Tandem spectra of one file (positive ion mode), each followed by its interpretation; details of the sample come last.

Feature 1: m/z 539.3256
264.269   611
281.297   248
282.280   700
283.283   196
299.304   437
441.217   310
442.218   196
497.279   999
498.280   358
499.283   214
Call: Tentative composition C31H49NaO4P+. This ion alone may not settle the call. Much of the strong signal is not assigned to this ion. Elutes at 10.3 min.

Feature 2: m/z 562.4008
281.296   235
282.280   919 "C18H36NO+"
299.304   196
307.109   99 "C16H20O4P+"
309.326   181
310.311   999 "C20H40NO+"
311.315   111
327.338   190
363.171   217 "C20H28O4P+ loss of C13H29N"
364.181   72
Call: Tentative composition C33H57NO4P+. Confidence 0.52. Elutes at 10.4 min.
Chance of each structure for C33H53O4P [M+NH4]+: bis(2,4-ditert-butylphenyl) pentyl phosphate, CCCCCOP(=O)(Oc1ccc(C(C)(C)C)cc1C(C)(C)C)Oc1ccc(C(C)(C)C)cc1C(C)(C)C: 0.12 | something else: 0.88

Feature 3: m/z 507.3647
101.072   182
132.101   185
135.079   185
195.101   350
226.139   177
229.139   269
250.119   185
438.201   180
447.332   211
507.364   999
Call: Tentative composition C28H52NaO6+. The call may need more than this one scan. Much of the strong signal is not assigned to this ion. Elutes at 9.7 min.

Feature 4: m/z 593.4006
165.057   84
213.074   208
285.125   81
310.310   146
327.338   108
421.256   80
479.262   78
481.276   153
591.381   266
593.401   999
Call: Tentative composition C32H58NaO8+. This scan alone may not settle the call. Elutes at 10.1 min.

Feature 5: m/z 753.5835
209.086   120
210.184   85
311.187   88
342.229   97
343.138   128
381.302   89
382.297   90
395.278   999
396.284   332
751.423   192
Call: Tentative composition C41H83N2NaO6P+. This ion alone may not settle the call. Elutes at 9.1 min.

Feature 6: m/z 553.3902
97.027   95 "C3H6NaO2+"
263.196   141
270.180   111
312.174   94
313.181   999 "C20H25O3+"
314.184   251
315.175   95
550.629   370
551.635   191
553.390   598 "C33H54NaO5+ precursor"
Call: Tentatively vitamin e succinate, Cc1c(C)c2c(c(C)c1OC(=O)CCC(=O)O)CCC(C)(CCCC(C)CCCC(C)CCCC(C)C)O2 or a related isomer (C33H54O5, [M+Na]+). This scan alone may not settle the call. Confidence 0.51. Elutes at 10.9 min.
Chance of each structure for C33H54O5 [M+Na]+: vitamin e succinate, Cc1c(C)c2c(c(C)c1OC(=O)CCC(=O)O)CCC(C)(CCCC(C)CCCC(C)CCCC(C)C)O2: 0.51 | something else: 0.49

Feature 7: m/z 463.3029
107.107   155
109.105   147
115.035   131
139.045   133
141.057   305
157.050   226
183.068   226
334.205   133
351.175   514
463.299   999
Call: Not annotated. Elutes at 9.5 min.

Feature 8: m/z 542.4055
156.066   516 "C7H10NO3+"
165.054   254 "C9H9O3+"
183.066   596 "C9H11O4+"
192.142   289
240.118   329
258.132   580 "C12H20NO5+"
264.268   303 "C18H34N+"
328.212   265 "C17H30NO5+"
370.259   999 "C20H36NO5+ loss of C10H20O2"
482.385   641 "C28H52NO5+ loss of C2H4O2"
Call: Tentative composition C30H56NO7+. Confidence 0.59. Elutes at 9.4 min.

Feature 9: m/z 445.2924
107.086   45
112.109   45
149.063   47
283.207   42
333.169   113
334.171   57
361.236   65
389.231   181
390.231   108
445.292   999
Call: Tentative composition C25H42NaO5+. This ion alone may not settle the call. Elutes at 9.0 min.

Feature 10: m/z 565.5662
211.061   129
264.271   164
281.295   131 "C18H37N2+"
282.279   798 "C18H36NO+"
299.303   137 "C18H39N2O+"
309.328   154 "C20H41N2+"
310.310   999 "C20H40NO+"
311.310   106
327.337   334 "C20H43N2O+"
328.341   192
Call: Tentative composition C36H73N2O2+. Confidence 0.65. Elutes at 10.2 min.
Chance of each structure for C36H72N2O2 [M+H]+: N-[2-(hexadecanoylamino)ethyl]octadecanamide, CCCCCCCCCCCCCCCCCC(=O)NCCNC(=O)CCCCCCCCCCCCCCC: 0.29 | N-[4-(hexadecanoylamino)butyl]hexadecanamide, CCCCCCCCCCCCCCCC(=O)NCCCCNC(=O)CCCCCCCCCCCCCCC: 0.18 | something else: 0.53

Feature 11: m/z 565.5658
264.271   294 "C18H34N+"
281.290   148
282.281   999 "C18H36NO+"
283.284   261
299.305   251 "C18H39N2O+"
309.328   145 "C20H41N2+"
310.310   769 "C20H40NO+"
311.315   170
327.338   370 "C20H43N2O+"
563.433   145
Call: Tentative composition C36H73N2O2+. Confidence 0.58. Elutes at 10.9 min.
Chance of each structure for C36H72N2O2 [M+H]+: N-[2-(hexadecanoylamino)ethyl]octadecanamide, CCCCCCCCCCCCCCCCCC(=O)NCCNC(=O)CCCCCCCCCCCCCCC: 0.31 | N-[4-(hexadecanoylamino)butyl]hexadecanamide, CCCCCCCCCCCCCCCC(=O)NCCCCNC(=O)CCCCCCCCCCCCCCC: 0.08 | something else: 0.61

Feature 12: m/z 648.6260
143.143   97 "C9H19O+"
252.267   89 "C17H34N+"
262.254   116 "C18H32N+"
264.078   86
264.269   999 "C18H34N+"
265.269   196
282.275   350
283.277   127
283.302   119 "C19H39O+"
479.225   133
Call: Ion C42H82NO3+, likely [M+H]+ of C42H81NO3; structure open. Likely class: Sphingolipids. Confidence 0.80. Elutes at 10.7 min.

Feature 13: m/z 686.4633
205.121   80 "C13H17O2+"
219.175   199 "C15H23O+"
279.123   999 "C15H19O5+"
335.184   169 "C19H27O5+"
445.184   958 "C24H29O8+"
446.192   205
447.196   114
447.295   82 "C23H43O8+"
501.246   171 "C28H37O8+ loss of C12H27N"
502.254   124
Call: Ion C40H64NO8+, likely [M+NH4]+ of C40H60O8; structure open. Likely class: Benzene and substituted derivatives. Confidence 0.86. Elutes at 9.3 min.
Chance of each structure for C40H60O8 [M+NH4]+: CC(COC=O)(COC(=O)CCc1cc(C(C)(C)C)c(O)c(C(C)(C)C)c1)COC(=O)CCc1cc(C(C)(C)C)c(O)c(C(C)(C)C)c1: 0.08 | CC(C)(C)c1cc(CCC(=O)OCC2(COC(=O)CCc3cc(C(C)(C)C)c(O)c(C(C)(C)C)c3)COCOC2)cc(C(C)(C)C)c1O (in silico): 0.04 | something else: 0.88

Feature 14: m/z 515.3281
147.119   87
197.035   87 "C9H10O3P+"
291.081   368
347.143   530 "C19H24O4P+ loss of C12H24"
348.143   246
349.138   87
403.203   999 "C23H32O4P+ loss of C8H16"
404.207   169
459.263   177 "C27H40O4P+ loss of C4H8"
513.417   91
Call: Tentative composition C31H48O4P+. This scan alone may not settle the call. Confidence 0.69. Elutes at 9.6 min.

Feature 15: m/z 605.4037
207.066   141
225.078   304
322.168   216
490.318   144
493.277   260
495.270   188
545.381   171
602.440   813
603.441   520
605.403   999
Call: Tentative composition C33H58NaO8+. Elutes at 10.3 min.

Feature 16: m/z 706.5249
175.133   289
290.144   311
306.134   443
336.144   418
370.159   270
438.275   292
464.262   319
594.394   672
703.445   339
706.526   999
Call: Tentative composition C41H72NO8+. This scan alone may not settle the call. Elutes at 10.9 min.

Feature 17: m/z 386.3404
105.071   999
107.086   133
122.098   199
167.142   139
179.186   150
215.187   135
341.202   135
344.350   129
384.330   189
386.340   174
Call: Tentative composition C26H44NO+. This scan alone may not settle the call. Elutes at 9.5 min.

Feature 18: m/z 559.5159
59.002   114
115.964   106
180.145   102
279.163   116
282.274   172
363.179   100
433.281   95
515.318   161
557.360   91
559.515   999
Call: The ion is C34H68N2NaO2+. This ion alone may not settle the call. Elutes at 10.5 min.

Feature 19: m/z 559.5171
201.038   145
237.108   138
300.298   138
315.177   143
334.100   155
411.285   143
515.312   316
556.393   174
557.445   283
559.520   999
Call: Tentative composition C34H68N2NaO2+. This ion alone may not settle the call. Much of the strong signal is not assigned to this ion. Elutes at 10.9 min.

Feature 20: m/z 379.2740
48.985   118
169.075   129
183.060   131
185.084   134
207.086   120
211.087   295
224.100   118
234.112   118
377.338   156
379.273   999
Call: Tentative composition C25H35N2O+. Elutes at 10.4 min.

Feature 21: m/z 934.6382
415.174   424 "C23H27O7+"
471.236   760
527.297   999 "C31H43O7+"
581.235   464 "C32H37O10+"
637.302   641 "C36H45O10+"
675.355   385
693.360   772 "C40H53O10+"
694.363   506 "C39H52NO10+"
731.408   456
749.423   580 "C44H61O10+ loss of C12H27N"
Call: Tentative composition C56H88NO10+. This ion alone may not settle the call. Confidence 0.69. Elutes at 10.1 min.

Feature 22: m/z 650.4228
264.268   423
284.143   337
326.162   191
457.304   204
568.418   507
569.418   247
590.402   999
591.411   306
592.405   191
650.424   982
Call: Neutral losses: C2H4O2 to 590.402. Elutes at 9.3 min.

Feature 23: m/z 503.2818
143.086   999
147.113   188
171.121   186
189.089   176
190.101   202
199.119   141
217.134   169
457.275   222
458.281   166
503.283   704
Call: Neutral losses: CH2O2 to 457.275. By mass alone: 143.086 C11H11+. Elutes at 10.7 min.

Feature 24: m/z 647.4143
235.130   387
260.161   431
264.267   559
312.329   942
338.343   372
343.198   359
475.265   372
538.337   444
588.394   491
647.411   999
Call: Not annotated. Elutes at 9.9 min.

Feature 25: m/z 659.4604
124.090   62
333.147   81
334.127   115
417.278   81 "C24H37N2O4+"
418.266   91
465.328   75 "C24H46N2NaO5+ loss of C12H18O2"
547.335   123 "C28H48N2NaO7+ loss of C8H16"
599.439   174 "C34H60N2NaO5+ loss of C2H4O2"
600.438   157
659.460   999 "C36H64N2NaO7+ precursor"
Call: Ion C36H64N2NaO7+, likely [M+Na]+ of C36H64N2O7; structure open. This scan alone may not settle the call. Confidence 0.82. Elutes at 9.7 min.

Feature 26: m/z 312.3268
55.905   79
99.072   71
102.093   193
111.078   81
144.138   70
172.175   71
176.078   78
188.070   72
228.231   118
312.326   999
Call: Tentative composition C20H42NO+. Elutes at 9.9 min.

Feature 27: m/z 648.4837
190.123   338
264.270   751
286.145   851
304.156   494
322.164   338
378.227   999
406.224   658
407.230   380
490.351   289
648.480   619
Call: Tentative formulas, best first: C38H66NO7+ (85% of fragment height). Elutes at 10.9 min.

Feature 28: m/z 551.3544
167.071   142 "C9H11O3+"
185.081   378 "C9H13O4+"
186.089   124
246.151   111
250.143   255
251.093   290 "C13H15O5+"
411.380   341 "C26H51O3+ loss of C3HNaO5"
439.234   308
440.239   130
551.354   999 "C29H52NaO8+ precursor"
Call: Tentative composition C29H52NaO8+. This scan alone may not settle the call. Confidence 0.71. Elutes at 9.3 min.

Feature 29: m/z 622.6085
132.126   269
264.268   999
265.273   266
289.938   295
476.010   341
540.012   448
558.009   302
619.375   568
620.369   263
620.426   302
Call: Tentative composition C40H80NO3+. This scan alone may not settle the call. Elutes at 10.7 min.

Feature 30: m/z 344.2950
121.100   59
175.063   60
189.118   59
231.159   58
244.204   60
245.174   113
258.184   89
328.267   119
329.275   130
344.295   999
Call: Tentative composition C23H38NO+. This scan alone may not settle the call. Elutes at 10.3 min.

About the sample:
Source given for the study: Homo sapiens
MS platform: maXis
Preparation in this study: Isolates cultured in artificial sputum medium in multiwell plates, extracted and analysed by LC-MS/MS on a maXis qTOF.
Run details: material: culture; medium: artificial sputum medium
Title: CF Strains ASM Media
